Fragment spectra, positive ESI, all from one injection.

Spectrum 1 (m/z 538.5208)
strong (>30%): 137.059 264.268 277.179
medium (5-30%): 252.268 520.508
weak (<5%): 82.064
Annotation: Fragment formulas: 520.508 C34H66NO2+, 264.268 C18H34N+, 252.268 C17H34N+, 137.059 C8H9O2+, 82.064 C5H8N+. Tentatively the lipid Cer 34:1;O2 (C34H67NO3, [M+H]+). (p = 0.61). RT 1359 s.

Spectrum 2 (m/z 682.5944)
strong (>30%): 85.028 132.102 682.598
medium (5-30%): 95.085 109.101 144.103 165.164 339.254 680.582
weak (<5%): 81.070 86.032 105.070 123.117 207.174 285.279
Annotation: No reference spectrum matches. Formula candidates: C41H80NO6+ 0.54. Fragments with one fitting formula: 132.102 C6H14NO2+, 95.085 C7H11+, 85.028 C4H5O2+. RT 1399 s.

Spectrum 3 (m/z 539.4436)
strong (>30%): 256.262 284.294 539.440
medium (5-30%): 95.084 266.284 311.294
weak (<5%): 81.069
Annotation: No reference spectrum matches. Formula candidates: C31H59N2O5+ 0.16. Fragments with one fitting formula: 95.084 C7H11+, 81.069 C6H9+. RT 1392 s.

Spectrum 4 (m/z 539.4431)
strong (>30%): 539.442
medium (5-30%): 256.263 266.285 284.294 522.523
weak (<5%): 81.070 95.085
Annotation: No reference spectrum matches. Formula: undetermined. Fragments with one fitting formula: 95.085 C7H11+, 81.070 C6H9+. RT 1380 s.

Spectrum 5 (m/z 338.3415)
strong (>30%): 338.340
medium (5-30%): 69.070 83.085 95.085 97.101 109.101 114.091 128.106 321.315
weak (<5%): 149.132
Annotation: Fragment formulas: 321.315 C22H41O+, 97.101 C7H13+, 95.085 C7H11+, 83.085 C6H11+. C22H44NO+; most likely C22H43NO as [M+H]+. No structure assigned. (p = 0.94). RT 1379 s.

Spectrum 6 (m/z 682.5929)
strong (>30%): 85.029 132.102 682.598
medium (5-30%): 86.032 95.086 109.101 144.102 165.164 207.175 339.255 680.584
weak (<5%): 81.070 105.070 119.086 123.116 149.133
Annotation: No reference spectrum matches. Formula candidates: C41H80NO6+ 0.44. Fragments with one fitting formula: 144.102 C7H14NO2+, 132.102 C6H14NO2+, 85.029 C4H5O2+. RT 1398 s.

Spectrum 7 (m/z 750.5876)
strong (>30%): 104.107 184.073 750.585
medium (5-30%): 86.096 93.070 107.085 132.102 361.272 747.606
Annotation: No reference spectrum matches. Formula: undetermined. Fragments with one fitting formula: 104.107 C5H14NO+, 93.070 C7H9+, 86.096 C5H12N+. RT 1357 s.

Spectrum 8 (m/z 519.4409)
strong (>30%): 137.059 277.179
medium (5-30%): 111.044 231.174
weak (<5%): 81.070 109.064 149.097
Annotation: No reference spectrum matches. Formula candidates: C33H59O4+ 0.86. Top candidate: [M+H]+ of C33H58O4. RT 1356 s.

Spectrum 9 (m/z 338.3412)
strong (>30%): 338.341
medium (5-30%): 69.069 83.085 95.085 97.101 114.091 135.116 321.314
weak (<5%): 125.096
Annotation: Peaks explained: 321.314 C22H41O+, 97.101 C7H13+, 95.085 C7H11+, 83.085 C6H11+. Tentatively the lipid FA 22:1 amide (C22H43NO, [M+H]+). (p = 0.53). RT 1364 s.

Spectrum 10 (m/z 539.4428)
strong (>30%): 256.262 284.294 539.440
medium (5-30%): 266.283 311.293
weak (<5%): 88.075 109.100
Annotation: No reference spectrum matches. Formula candidates: C31H59N2O5+ 0.29. Fragments with one fitting formula: 109.100 C8H13+, 88.075 C4H10NO+. RT 1393 s.

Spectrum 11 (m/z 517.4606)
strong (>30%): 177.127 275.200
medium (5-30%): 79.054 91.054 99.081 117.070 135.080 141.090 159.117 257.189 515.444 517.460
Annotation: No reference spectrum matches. Formula candidates: C34H61O3+ 0.87. Top candidate: [M+H]+ of C34H60O3. Fragments with one fitting formula: 159.117 C12H15+, 135.080 C9H11O+, 99.081 C6H11O+. RT 1385 s.

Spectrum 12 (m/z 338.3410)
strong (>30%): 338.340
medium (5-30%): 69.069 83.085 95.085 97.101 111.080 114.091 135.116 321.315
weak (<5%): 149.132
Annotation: C22H44NO+; most likely C22H43NO as [M+H]+. No structure assigned. (p = 0.99). RT 1393 s.

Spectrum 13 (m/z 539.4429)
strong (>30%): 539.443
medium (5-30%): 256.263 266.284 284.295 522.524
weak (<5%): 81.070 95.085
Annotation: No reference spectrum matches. Formula: undetermined. Fragments with one fitting formula: 95.085 C7H11+, 81.070 C6H9+. RT 1378 s.

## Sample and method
Organism: Orbicella faveolata
Mass spectrometer: impact II
Preparation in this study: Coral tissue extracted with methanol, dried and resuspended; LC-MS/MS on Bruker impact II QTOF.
Material: coral tissue extract
Health: healthy (SCTLD absent)
Setting: ECA
Time: Fall
Title: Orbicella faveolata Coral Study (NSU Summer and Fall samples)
